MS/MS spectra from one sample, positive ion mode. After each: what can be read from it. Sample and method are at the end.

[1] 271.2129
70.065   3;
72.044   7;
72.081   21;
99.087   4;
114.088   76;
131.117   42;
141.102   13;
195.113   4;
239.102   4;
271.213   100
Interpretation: C13H27N4O2+; most likely C13H26N4O2 as [M+H]+. No structure assigned. Retention 6.1 min.

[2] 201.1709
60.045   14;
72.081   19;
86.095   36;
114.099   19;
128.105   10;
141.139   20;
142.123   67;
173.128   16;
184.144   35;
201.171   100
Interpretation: Ion formula probably C9H21N4O+. The call may need more than this one scan. Confidence 0.84. Retention 6.6 min.
Ranked candidates for C9H20N4O [M+H]+: N-[4-(diaminomethylideneamino)butyl]butanamide, CCCC(=O)NCCCCNC(=N)N, p=15%; none of these, p=85%
Annotated peaks: 60.045 C2H6NO+; 72.081 C4H10N+; 86.095 C5H12N+; 141.139 C8H17N2+ (loss of CH4N2O); 142.123 C8H16NO+ (loss of CH5N3); 184.144 C9H18N3O+ (loss of NH3); 201.171 precursor

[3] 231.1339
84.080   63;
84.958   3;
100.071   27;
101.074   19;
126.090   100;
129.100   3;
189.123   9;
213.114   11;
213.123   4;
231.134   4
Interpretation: Ion formula probably C10H19N2O4+. This ion alone may not settle the call. Some main peaks are unassigned, so the spectrum may be mixed. Retention 6.5 min.

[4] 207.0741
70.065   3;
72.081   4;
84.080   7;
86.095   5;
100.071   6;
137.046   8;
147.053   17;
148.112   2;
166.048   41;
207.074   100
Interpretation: Ion formula probably C8H12N2NaO3+. Confidence 0.51. Retention 6.5 min.
Annotated peaks: 70.065 C4H8N+; 72.081 C4H10N+; 84.080 C5H10N+; 86.095 C5H12N+; 137.046 C7H7NO2+•; 147.053 C6H8N2NaO+ (loss of C2H4O2); 166.048 C6H9NNaO3+ (loss of C2H3N); 207.074 precursor

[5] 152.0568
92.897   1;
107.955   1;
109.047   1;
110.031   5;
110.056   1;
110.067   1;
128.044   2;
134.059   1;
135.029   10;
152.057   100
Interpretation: Ion formula probably C5H6N5O+. The call may need more than this one scan. Confidence 0.83. Retention 6.4 min.
Annotated peaks: 135.029 C5H3N4O+ (loss of NH3); 152.057 precursor

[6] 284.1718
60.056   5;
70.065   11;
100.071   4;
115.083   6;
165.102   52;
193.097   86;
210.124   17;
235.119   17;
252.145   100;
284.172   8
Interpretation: C12H22N5O3+; most likely C12H21N5O3 as [M+H]+. No structure assigned. Confidence 0.89. Retention 6.4 min.
Annotated peaks: 70.065 C4H8N+; 165.102 C9H13N2O+; 193.097 C10H13N2O2+ (loss of C2H9N3O); 210.124 C10H16N3O2+ (loss of C2H6N2O); 235.119 C11H15N4O2+ (loss of CH7NO); 252.145 C11H18N5O2+ (loss of CH4O); 284.172 precursor

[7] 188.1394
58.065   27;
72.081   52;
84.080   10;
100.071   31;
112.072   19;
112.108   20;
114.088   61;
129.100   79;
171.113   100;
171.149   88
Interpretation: C8H18N3O2+; most likely C8H17N3O2 as [M+H]+. No structure assigned. Retention 6.3 min.

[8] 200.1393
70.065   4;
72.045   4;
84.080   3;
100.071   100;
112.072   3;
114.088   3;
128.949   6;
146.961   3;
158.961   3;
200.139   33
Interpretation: Ion formula probably C9H18N3O2+. This ion alone may not settle the call. Some main peaks are unassigned, so the spectrum may be mixed. Retention 6.4 min.

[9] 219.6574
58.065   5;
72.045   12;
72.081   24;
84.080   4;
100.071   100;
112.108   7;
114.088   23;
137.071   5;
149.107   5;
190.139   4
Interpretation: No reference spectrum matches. Formula: undetermined. Retention 6.5 min.

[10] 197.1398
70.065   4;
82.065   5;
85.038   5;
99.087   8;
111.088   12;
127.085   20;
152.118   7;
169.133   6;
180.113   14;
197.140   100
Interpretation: The ion is C9H17N4O+. Retention 6.6 min.

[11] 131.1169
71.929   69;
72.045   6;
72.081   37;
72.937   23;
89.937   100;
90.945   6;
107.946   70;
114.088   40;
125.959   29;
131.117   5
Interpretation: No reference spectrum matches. Formula: undetermined. By mass alone: 72.081 C4H10N+, 72.045 C3H6NO+. Retention 6.6 min.

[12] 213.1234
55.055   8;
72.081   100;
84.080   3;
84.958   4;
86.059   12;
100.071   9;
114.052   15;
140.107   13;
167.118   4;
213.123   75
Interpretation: C10H17N2O3+; most likely C10H16N2O3 as [M+H]+. No structure assigned. Likely class: Carboxylic acids and derivatives. Confidence 0.76. Retention 6.1 min.
Ranked candidates for C10H16N2O3 [M+H]+: CC(C)C1NC(=O)C2C(O)CCN2C1=O, p=18%; staphyloamide B, CC(C)C1NC(=O)C2(O)CCCN2C1=O, p=11%; CC(C)C1NC(=O)C2CC(O)CN2C1=O, p=10%; none of these, p=61%
Annotated peaks: 55.055 C4H7+; 72.081 C4H10N+; 140.107 C8H14NO+ (loss of C2H3NO2); 213.123 precursor

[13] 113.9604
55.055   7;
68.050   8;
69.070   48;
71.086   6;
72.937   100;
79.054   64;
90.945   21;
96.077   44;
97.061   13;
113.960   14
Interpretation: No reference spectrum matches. Formula: undetermined. Retention 6.1 min.

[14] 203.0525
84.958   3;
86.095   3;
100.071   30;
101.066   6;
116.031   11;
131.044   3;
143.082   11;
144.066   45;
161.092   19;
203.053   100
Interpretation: Ion formula probably C6H12NaO6+. The call may need more than this one scan. Retention 6.2 min.

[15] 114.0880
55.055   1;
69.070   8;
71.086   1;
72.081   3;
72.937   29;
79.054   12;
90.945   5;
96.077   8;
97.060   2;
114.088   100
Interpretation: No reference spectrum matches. Formula: undetermined. Losses from the precursor: H2O to 96.077. Retention 6.6 min.

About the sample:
Organism or sample type: Caenorhabditis elegans
Acquired on: Q Exactive HF
Sample metadata: material: spent medium (exo-metabolome); method: positive ion mode; genotype: cest-33 mutant
Dataset: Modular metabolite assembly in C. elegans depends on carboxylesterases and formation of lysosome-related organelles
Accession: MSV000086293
